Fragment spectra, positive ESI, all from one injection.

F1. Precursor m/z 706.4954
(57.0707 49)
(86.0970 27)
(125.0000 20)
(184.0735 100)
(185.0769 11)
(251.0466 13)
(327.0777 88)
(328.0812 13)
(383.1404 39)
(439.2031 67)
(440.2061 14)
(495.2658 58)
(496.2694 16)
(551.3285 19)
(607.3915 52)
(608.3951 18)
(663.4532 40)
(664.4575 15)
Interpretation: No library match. No confident formula. By mass alone: 86.0970 C5H12N+, 57.0707 C4H9+. RT 295 s.

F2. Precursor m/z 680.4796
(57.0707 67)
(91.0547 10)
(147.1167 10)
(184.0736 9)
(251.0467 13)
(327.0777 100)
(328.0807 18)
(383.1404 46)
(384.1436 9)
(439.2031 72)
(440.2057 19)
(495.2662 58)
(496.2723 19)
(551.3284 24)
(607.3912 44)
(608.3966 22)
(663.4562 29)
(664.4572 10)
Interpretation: [M+NH4]+ of C42H63O4P, probably Tris(2,4-di-tert-butylphenyl)phosphate, CC(C)(C)c1ccc(OP(=O)(Oc2ccc(C(C)(C)C)cc2C(C)(C)C)Oc2ccc(C(C)(C)C)cc2C(C)(C)C)c(C(C)(C)C)c1. Estimated probability 0.72. RT 296 s.
Ranked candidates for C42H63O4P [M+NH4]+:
- Tris(2,4-di-tert-butylphenyl)phosphate, CC(C)(C)c1ccc(OP(=O)(Oc2ccc(C(C)(C)C)cc2C(C)(C)C)Oc2ccc(C(C)(C)C)cc2C(C)(C)C)c(C(C)(C)C)c1 0.72
- not listed 0.28
Fragment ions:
- 57.0707: C4H9+ from *C(C)(C)C
- 91.0547: C7H7+
- 147.1167: C11H15+
- 184.0736: C5H15NO4P+
- 251.0467: C12H12O4P+
- 327.0777: C18H16O4P+
- 383.1404: C22H24O4P+
- 439.2031: C26H32O4P+
- 495.2662: C30H40O4P+
- 551.3284: C34H48O4P+
- 607.3912: C38H56O4P+ (C4H11N lost)
- 663.4562: C42H64O4P+ (NH3 lost)

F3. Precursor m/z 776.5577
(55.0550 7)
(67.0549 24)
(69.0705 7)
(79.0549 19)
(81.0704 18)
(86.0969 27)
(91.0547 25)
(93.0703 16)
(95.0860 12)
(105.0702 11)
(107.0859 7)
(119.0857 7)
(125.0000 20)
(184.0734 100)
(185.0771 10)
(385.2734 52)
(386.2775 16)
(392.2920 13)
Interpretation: Tentative composition C45H79NO7P+. Class: Glycerophospholipids. Estimated probability 0.85. RT 297 s.
Fragment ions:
- 55.0550: C4H7+
- 67.0549: C5H7+
- 69.0705: C5H9+
- 79.0549: C6H7+
- 81.0704: C6H9+
- 86.0969: C5H12N+
- 91.0547: C7H7+
- 93.0703: C7H9+
- 95.0860: C7H11+
- 105.0702: C8H9+
- 107.0859: C8H11+
- 119.0857: C9H11+
- 125.0000: C2H6O4P+
- 184.0734: C5H15NO4P+
- 392.2920: C20H43NO4P+

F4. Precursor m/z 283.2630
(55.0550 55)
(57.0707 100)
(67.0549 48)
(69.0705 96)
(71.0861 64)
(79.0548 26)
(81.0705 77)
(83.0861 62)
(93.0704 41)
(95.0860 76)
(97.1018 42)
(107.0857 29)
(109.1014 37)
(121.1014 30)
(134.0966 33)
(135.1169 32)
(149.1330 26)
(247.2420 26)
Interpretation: Ion C18H35O2+, likely [M+H]+ of C18H34O2; structure open. Class: Fatty Acyls. Estimated probability 0.82. RT 297 s.
Fragment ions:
- 55.0550: C4H7+
- 57.0707: C4H9+
- 67.0549: C5H7+
- 69.0705: C5H9+
- 71.0861: C5H11+
- 79.0548: C6H7+
- 81.0705: C6H9+
- 83.0861: C6H11+
- 93.0704: C7H9+
- 95.0860: C7H11+
- 97.1018: C7H13+
- 107.0857: C8H11+
- 109.1014: C8H13+
- 121.1014: C9H13+
- 135.1169: C10H15+
- 149.1330: C11H17+
- 247.2420: C18H31+ (2 H2O lost)

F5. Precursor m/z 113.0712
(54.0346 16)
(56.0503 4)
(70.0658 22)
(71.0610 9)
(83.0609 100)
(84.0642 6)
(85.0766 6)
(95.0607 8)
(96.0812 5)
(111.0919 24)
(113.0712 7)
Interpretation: Ion C5H9N2O+, likely [M+H]+ of C5H8N2O; structure open. Estimated probability 0.74. RT 297 s.
Ranked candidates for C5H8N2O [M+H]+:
- 2H-pyrimidin-1-ylmethanol, OCN1C=CC=NC1 0.05
- 3-(2-oxoethylamino)propanenitrile, N#CCCNCC=O 0.05
- not listed 0.90
Fragment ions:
- 54.0346: C3H4N+ (C2H5NO lost)
- 56.0503: C3H6N+ (C2H3NO lost)
- 70.0658: C4H8N+ (HNCO lost)
- 71.0610: C3H7N2+ (C2H2O lost)
- 83.0609: C4H7N2+ (CH2O lost)
- 85.0766: C4H9N2+ (CO lost)
- 95.0607: C5H7N2+ (H2O lost)
- 113.0712: C5H9N2O+ precursor

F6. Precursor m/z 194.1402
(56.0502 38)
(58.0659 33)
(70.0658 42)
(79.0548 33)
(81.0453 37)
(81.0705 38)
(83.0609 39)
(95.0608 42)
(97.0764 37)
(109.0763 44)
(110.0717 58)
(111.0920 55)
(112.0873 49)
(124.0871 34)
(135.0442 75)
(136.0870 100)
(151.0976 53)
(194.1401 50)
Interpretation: Tentative composition C9H16N5+. Estimated probability 0.50. RT 297 s.
Fragment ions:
- 56.0502: C3H6N+
- 58.0659: C3H8N+
- 70.0658: C4H8N+
- 79.0548: C6H7+
- 81.0453: C4H5N2+
- 81.0705: C6H9+
- 83.0609: C4H7N2+
- 95.0608: C5H7N2+ (C4H9N3 lost)
- 97.0764: C5H9N2+ (C4H7N3 lost)
- 109.0763: C6H9N2+ (C3H7N3 lost)
- 110.0717: C5H8N3+ (C4H8N2 lost)
- 111.0920: C6H11N2+ (C3H5N3 lost)
- 112.0873: C5H10N3+ (C4H6N2 lost)
- 124.0871: C6H10N3+ (C3H6N2 lost)
- 136.0870: C7H10N3+ (C2H6N2 lost)
- 151.0976: C7H11N4+ (C2H5N lost)
- 194.1401: C9H16N5+ precursor

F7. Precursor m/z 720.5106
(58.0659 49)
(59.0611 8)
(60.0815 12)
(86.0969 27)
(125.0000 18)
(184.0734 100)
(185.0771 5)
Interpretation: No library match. No confident formula. By mass alone: 86.0969 C5H12N+, 60.0815 C3H10N+, 59.0611 C2H7N2+, 58.0659 C3H8N+. RT 298 s.

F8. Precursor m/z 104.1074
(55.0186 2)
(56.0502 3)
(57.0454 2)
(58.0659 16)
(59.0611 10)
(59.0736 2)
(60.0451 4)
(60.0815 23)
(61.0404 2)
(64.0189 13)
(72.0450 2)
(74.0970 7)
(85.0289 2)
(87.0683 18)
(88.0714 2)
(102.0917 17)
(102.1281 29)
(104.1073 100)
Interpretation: Tentative composition C5H14NO+. RT 298 s.

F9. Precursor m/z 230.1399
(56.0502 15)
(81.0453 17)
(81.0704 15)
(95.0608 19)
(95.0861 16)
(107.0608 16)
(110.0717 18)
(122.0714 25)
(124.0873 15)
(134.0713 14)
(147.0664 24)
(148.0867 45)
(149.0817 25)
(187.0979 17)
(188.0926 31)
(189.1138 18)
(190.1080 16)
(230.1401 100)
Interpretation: Tentative composition C12H16N5+. Another ion of the same compound would help confirm this. Estimated probability 0.89. RT 299 s.
Fragment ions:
- 56.0502: C3H6N+
- 81.0453: C4H5N2+
- 81.0704: C6H9+
- 95.0608: C5H7N2+
- 95.0861: C7H11+
- 107.0608: C6H7N2+
- 110.0717: C5H8N3+
- 122.0714: C6H8N3+
- 124.0873: C6H10N3+
- 134.0713: C7H8N3+ (C5H8N2 lost)
- 147.0664: C7H7N4+ (C5H9N lost)
- 148.0867: C8H10N3+ (C4H6N2 lost)
- 149.0817: C7H9N4+ (C5H7N lost)
- 187.0979: C10H11N4+ (C2H5N lost)
- 189.1138: C10H13N4+ (C2H3N lost)
- 230.1401: C12H16N5+ precursor

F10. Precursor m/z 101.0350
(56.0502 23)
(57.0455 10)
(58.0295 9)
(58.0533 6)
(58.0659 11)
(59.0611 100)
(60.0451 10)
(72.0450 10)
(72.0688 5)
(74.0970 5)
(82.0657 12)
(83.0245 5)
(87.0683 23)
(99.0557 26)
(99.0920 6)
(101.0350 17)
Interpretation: Ion C3H5N2O2+, likely [M+H]+ of C3H4N2O2; structure open. Much of the strong signal is not assigned to this ion. RT 300 s.

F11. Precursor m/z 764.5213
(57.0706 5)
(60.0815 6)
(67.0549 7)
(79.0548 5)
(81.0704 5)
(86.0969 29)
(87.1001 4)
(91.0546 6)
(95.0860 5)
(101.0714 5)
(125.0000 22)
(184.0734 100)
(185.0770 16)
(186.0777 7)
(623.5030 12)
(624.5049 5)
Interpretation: Tentative composition C43H75NO8P+. Class: Glycerophospholipids. Estimated probability 0.76. RT 301 s.
Fragment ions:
- 57.0706: C4H9+
- 60.0815: C3H10N+
- 67.0549: C5H7+
- 79.0548: C6H7+
- 81.0704: C6H9+
- 86.0969: C5H12N+
- 91.0546: C7H7+
- 95.0860: C7H11+
- 125.0000: C2H6O4P+
- 184.0734: C5H15NO4P+

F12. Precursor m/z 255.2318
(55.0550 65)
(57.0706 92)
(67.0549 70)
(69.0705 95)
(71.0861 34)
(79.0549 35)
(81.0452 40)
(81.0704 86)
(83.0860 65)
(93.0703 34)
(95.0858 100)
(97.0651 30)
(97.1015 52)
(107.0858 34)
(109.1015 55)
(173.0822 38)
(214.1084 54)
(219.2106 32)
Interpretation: Ion C16H31O2+, likely [M+H]+ of C16H30O2; structure open. Estimated probability 0.72. RT 301 s.
Fragment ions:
- 55.0550: C4H7+
- 57.0706: C4H9+
- 67.0549: C5H7+
- 69.0705: C5H9+
- 71.0861: C5H11+
- 79.0549: C6H7+
- 81.0704: C6H9+
- 83.0860: C6H11+
- 93.0703: C7H9+
- 95.0858: C7H11+
- 97.0651: C6H9O+
- 97.1015: C7H13+
- 107.0858: C8H11+
- 109.1015: C8H13+
- 219.2106: C16H27+ (2 H2O lost)

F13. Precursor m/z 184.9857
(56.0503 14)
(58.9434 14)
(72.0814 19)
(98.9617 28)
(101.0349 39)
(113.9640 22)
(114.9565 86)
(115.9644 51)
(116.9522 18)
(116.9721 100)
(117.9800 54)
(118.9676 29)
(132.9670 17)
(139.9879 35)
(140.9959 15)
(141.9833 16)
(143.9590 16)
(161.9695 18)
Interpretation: Reads as inorganic or metal-containing ion. Estimated probability 0.80. RT 303 s.

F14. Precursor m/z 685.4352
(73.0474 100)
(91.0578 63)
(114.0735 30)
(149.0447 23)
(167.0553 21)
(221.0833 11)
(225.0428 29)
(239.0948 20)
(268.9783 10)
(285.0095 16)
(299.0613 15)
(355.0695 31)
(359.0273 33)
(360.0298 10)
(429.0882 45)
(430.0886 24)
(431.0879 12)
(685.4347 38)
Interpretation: Reads as siloxane background ion. Estimated probability 0.95. RT 303 s.

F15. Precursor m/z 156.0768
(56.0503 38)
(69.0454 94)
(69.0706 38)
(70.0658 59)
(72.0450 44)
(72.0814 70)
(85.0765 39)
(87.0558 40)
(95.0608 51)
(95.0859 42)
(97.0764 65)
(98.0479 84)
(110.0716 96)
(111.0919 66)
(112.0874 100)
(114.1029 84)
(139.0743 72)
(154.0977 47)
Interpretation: Ion C6H10N3O2+, likely [M+H]+ of C6H9N3O2; structure open. Estimated probability 0.75. RT 306 s.
Fragment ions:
- 56.0503: C3H6N+
- 69.0454: C3H5N2+ (C3H5NO2 lost)
- 69.0706: C5H9+ (CHN3O2 lost)
- 70.0658: C4H8N+ (C2H2N2O2 lost)
- 72.0450: C3H6NO+ (C3H4N2O lost)
- 72.0814: C4H10N+ (C2N2O2 lost)
- 85.0765: C4H9N2+ (C2HNO2 lost)
- 87.0558: C3H7N2O+ (C3H3NO lost)
- 95.0608: C5H7N2+ (CH3NO2 lost)
- 97.0764: C5H9N2+ (CHNO2 lost)
- 110.0716: C5H8N3+ (CH2O2 lost)
- 112.0874: C5H10N3+ (CO2 lost)
- 139.0743: C6H9N3O+•

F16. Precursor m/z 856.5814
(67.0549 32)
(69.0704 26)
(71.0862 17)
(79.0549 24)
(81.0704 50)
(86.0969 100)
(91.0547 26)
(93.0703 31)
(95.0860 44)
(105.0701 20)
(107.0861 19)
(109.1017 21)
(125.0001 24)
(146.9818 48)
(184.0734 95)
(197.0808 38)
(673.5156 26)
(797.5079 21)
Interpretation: Tentative composition C48H84NNaO8P+. Class: Glycerophospholipids. A better scan would help confirm this. Estimated probability 0.90. RT 306 s.
Fragment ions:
- 67.0549: C5H7+
- 69.0704: C5H9+
- 71.0862: C5H11+
- 79.0549: C6H7+
- 81.0704: C6H9+
- 86.0969: C5H12N+
- 91.0547: C7H7+
- 93.0703: C7H9+
- 95.0860: C7H11+
- 105.0701: C8H9+
- 107.0861: C8H11+
- 109.1017: C8H13+
- 146.9818: C2H5NaO4P+
- 197.0808: C10H13O4+
- 797.5079: C45H75NaO8P+ (C3H9N lost)

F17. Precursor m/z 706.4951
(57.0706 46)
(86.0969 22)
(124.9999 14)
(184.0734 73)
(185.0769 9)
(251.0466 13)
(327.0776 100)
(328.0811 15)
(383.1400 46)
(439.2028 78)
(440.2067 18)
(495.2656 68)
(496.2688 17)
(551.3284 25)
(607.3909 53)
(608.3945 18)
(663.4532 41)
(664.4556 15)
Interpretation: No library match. No confident formula. By mass alone: 86.0969 C5H12N+, 57.0706 C4H9+. RT 306 s.

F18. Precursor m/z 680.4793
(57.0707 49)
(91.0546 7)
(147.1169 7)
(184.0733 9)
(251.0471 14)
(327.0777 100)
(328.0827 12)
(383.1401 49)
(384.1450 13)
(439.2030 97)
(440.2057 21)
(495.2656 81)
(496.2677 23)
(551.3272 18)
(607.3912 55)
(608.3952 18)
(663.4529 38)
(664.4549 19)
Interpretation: [M+NH4]+ of C42H63O4P, probably Tris(2,4-di-tert-butylphenyl)phosphate, CC(C)(C)c1ccc(OP(=O)(Oc2ccc(C(C)(C)C)cc2C(C)(C)C)Oc2ccc(C(C)(C)C)cc2C(C)(C)C)c(C(C)(C)C)c1. Class: Organic phosphoric acids and derivatives. Estimated probability 0.72. RT 307 s.
Ranked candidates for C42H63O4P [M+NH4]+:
- Tris(2,4-di-tert-butylphenyl)phosphate, CC(C)(C)c1ccc(OP(=O)(Oc2ccc(C(C)(C)C)cc2C(C)(C)C)Oc2ccc(C(C)(C)C)cc2C(C)(C)C)c(C(C)(C)C)c1 0.72
- not listed 0.28
Fragment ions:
- 57.0707: C4H9+ from *C(C)(C)C
- 91.0546: C7H7+
- 147.1169: C11H15+
- 184.0733: C5H15NO4P+
- 251.0471: C12H12O4P+
- 327.0777: C18H16O4P+
- 383.1401: C22H24O4P+
- 439.2030: C26H32O4P+
- 495.2656: C30H40O4P+
- 607.3912: C38H56O4P+ (C4H11N lost)
- 663.4529: C42H64O4P+ (NH3 lost)

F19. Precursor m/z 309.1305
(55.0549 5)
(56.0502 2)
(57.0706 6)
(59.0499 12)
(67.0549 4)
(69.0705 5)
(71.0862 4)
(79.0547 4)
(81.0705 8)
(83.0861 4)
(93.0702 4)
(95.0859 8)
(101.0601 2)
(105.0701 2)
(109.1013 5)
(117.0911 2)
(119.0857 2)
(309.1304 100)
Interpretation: Tentative composition C14H22NaO6+. Another ion of the same compound would help confirm this. Estimated probability 0.72. RT 307 s.
Fragment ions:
- 55.0549: C4H7+
- 57.0706: C4H9+
- 59.0499: C3H7O+
- 67.0549: C5H7+
- 69.0705: C5H9+
- 71.0862: C5H11+
- 79.0547: C6H7+
- 81.0705: C6H9+
- 83.0861: C6H11+
- 93.0702: C7H9+
- 95.0859: C7H11+
- 101.0601: C5H9O2+
- 105.0701: C8H9+
- 109.1013: C8H13+
- 117.0911: C6H13O2+
- 119.0857: C9H11+
- 309.1304: C14H22NaO6+ precursor

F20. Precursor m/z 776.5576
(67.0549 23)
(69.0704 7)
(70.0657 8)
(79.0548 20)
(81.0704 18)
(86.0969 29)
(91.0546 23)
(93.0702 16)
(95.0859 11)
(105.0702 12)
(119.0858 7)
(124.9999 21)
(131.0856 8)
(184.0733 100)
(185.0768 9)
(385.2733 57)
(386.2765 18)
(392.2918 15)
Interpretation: Tentative composition C45H79NO7P+. Class: Glycerophospholipids. Estimated probability 0.85. RT 308 s.
Fragment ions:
- 67.0549: C5H7+
- 69.0704: C5H9+
- 70.0657: C4H8N+
- 79.0548: C6H7+
- 81.0704: C6H9+
- 86.0969: C5H12N+
- 91.0546: C7H7+
- 93.0702: C7H9+
- 95.0859: C7H11+
- 105.0702: C8H9+
- 119.0858: C9H11+
- 124.9999: C2H6O4P+
- 131.0856: C10H11+
- 184.0733: C5H15NO4P+
- 392.2918: C20H43NO4P+

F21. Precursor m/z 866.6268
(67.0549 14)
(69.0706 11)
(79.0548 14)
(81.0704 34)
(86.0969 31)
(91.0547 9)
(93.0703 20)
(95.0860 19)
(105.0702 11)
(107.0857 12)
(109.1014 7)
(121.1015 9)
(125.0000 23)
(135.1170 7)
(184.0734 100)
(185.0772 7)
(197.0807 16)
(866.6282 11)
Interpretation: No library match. No confident formula. By mass alone: 135.1170 C10H15+, 121.1015 C9H13+, 109.1014 C8H13+, 107.0857 C8H11+, 105.0702 C8H9+, 95.0860 C7H11+, 93.0703 C7H9+, 91.0547 C7H7+, 86.0969 C5H12N+, 81.0704 C6H9+, 79.0548 C6H7+, 69.0706 C5H9+, 67.0549 C5H7+. RT 308 s.

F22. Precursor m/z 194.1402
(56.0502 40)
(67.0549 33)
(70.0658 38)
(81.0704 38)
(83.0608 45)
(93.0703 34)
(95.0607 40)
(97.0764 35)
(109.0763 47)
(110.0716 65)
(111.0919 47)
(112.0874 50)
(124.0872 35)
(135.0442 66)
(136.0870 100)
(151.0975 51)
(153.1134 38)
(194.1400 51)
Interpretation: Tentative composition C9H16N5+. Estimated probability 0.57. RT 309 s.
Fragment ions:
- 56.0502: C3H6N+
- 67.0549: C5H7+
- 70.0658: C4H8N+
- 81.0704: C6H9+
- 83.0608: C4H7N2+
- 95.0607: C5H7N2+ (C4H9N3 lost)
- 97.0764: C5H9N2+ (C4H7N3 lost)
- 109.0763: C6H9N2+ (C3H7N3 lost)
- 110.0716: C5H8N3+ (C4H8N2 lost)
- 111.0919: C6H11N2+ (C3H5N3 lost)
- 112.0874: C5H10N3+ (C4H6N2 lost)
- 124.0872: C6H10N3+ (C3H6N2 lost)
- 136.0870: C7H10N3+ (C2H6N2 lost)
- 151.0975: C7H11N4+ (C2H5N lost)
- 153.1134: C7H13N4+ (C2H3N lost)
- 194.1400: C9H16N5+ precursor

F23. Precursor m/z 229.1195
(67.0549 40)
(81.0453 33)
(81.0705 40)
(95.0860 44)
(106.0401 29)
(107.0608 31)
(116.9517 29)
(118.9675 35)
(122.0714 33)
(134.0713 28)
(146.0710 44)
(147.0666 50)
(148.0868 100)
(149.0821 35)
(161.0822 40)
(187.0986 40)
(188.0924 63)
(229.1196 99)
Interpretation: Tentative composition C13H18NaO2+. Another ion of the same compound would help confirm this. RT 311 s.

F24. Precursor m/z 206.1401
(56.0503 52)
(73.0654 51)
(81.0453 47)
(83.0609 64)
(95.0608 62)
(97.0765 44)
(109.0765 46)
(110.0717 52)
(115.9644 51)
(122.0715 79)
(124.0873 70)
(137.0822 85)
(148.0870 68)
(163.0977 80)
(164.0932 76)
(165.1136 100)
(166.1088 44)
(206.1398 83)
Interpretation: The ion is C10H16N5+. A better scan would help confirm this. Estimated probability 0.91. RT 312 s.
Fragment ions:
- 56.0503: C3H6N+
- 81.0453: C4H5N2+
- 83.0609: C4H7N2+
- 95.0608: C5H7N2+
- 97.0765: C5H9N2+
- 109.0765: C6H9N2+ (C4H7N3 lost)
- 110.0717: C5H8N3+ (C5H8N2 lost)
- 122.0715: C6H8N3+ (C4H8N2 lost)
- 124.0873: C6H10N3+ (C4H6N2 lost)
- 137.0822: C6H9N4+ (C4H7N lost)
- 148.0870: C8H10N3+ (C2H6N2 lost)
- 163.0977: C8H11N4+ (C2H5N lost)
- 164.0932: C7H10N5+ (C3H6 lost)
- 165.1136: C8H13N4+ (C2H3N lost)
- 166.1088: C7H12N5+ (C3H4 lost)
- 206.1398: C10H16N5+ precursor

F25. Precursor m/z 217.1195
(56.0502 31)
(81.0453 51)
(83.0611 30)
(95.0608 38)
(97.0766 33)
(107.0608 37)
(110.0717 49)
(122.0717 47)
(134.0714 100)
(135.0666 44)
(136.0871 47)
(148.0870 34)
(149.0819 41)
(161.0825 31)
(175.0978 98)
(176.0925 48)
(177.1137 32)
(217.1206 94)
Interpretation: Tentative composition C10H13N6+. Estimated probability 0.71. RT 312 s.
Fragment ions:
- 56.0502: C3H6N+
- 81.0453: C4H5N2+
- 83.0611: C4H7N2+
- 95.0608: C5H7N2+
- 97.0766: C5H9N2+
- 107.0608: C6H7N2+
- 110.0717: C5H8N3+
- 122.0717: C6H8N3+ (C4H5N3 lost)
- 134.0714: C7H8N3+ (C3H5N3 lost)
- 135.0666: C6H7N4+ (C4H6N2 lost)
- 136.0871: C7H10N3+ (C3H3N3 lost)
- 148.0870: C8H10N3+ (C2H3N3 lost)
- 149.0819: C7H9N4+ (C3H4N2 lost)
- 161.0825: C8H9N4+ (C2H4N2 lost)
- 175.0978: C9H11N4+ (CH2N2 lost)
- 217.1206: C10H13N6+ precursor

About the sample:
Species: Mus musculus
Instrument: Q Exactive
Run details: method: C8 column, positive mode, Q Exactive; extract: methanol-water (1:1); latitude and longitude as deposited: 35.19 N, 97.44 W; material: heart slices
Dataset: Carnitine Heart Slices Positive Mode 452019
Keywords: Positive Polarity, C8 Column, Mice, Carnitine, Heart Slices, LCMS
